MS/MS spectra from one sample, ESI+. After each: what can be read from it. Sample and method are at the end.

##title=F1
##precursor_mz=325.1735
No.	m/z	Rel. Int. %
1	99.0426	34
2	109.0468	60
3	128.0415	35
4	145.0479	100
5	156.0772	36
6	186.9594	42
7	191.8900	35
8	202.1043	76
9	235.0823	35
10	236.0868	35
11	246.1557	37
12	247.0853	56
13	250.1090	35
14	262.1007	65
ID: Tentative composition C20H22FN2O+. Some main peaks are unassigned, so the spectrum may be mixed. RT = 193 s

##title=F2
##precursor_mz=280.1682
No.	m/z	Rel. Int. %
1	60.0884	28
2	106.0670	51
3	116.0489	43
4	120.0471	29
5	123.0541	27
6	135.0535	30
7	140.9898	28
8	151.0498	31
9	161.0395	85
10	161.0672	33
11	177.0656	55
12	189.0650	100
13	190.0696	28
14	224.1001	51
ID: Ion formula C14H22N3O3+; adduct and structure open. Some main peaks are unassigned, so the spectrum may be mixed. RT = 170 s

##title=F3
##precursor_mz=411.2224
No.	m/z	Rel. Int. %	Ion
1	79.9746	12
2	132.1137	19	C5H14N3O+
3	148.1129	14
4	149.1199	15	C5H14FN4+
5	163.1220	15
6	191.1180	100
7	192.1192	15
8	215.1166	16
9	234.1800	20
10	249.1532	17	C13H18FN4+
11	308.9620	14
12	313.0370	14
13	323.2212	25
14	386.8729	14
ID: [M+H]+ of C23H27FN4O2, probably Risperidone, Cc1nc2n(c(=O)c1CCN1CCC(c3noc4cc(F)ccc34)CC1)CCCC2. Likely class: Pyridopyrimidines. RT = 207 s.
Chance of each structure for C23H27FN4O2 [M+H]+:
Risperidone, Cc1nc2n(c(=O)c1CCN1CCC(c3noc4cc(F)ccc34)CC1)CCCC2, p=0.71
Cc1nc2n(c(=O)c1CCN1CCC(c3noc4ccc(F)cc34)CC1)CCCC2, p=0.04
something else, p=0.25

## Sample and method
MS platform: maXis
Study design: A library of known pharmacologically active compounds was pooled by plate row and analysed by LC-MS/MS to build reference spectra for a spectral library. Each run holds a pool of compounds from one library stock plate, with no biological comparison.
Extract: methanol
Run type: standard
Dose: 10 µM
Title: NIH Pharmacologically Active Library
